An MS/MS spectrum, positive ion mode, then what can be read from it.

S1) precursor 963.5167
high, > 50 %: 493.2543 | mid, 10–50 %: 494.2581 339.2548 300.2592 194.9998 | low, ≤ 10 %: 775.0535 515.2239 509.2190 468.3153 432.9043 299.2602 196.9993 151.0124 [C2H9NaO4P+] 130.0734
-> A weak lead: LPG 15:0, C21H43O9P, [2M+Na]+. This ion alone may not settle the call. Estimated probability 0.54. Retention 383 s.

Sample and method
Organism or sample type: Achromobacter xylosoxidans
Acquired on: maXis
Preparation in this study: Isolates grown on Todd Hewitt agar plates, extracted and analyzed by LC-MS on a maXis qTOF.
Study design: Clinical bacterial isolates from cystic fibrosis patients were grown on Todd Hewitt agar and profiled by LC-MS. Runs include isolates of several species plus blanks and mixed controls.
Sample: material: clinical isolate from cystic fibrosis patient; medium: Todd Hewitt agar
Title: CF Strains Todd Hewitt Agar
Keywords: Cystic fibrosis, bacterial isolates
MassIVE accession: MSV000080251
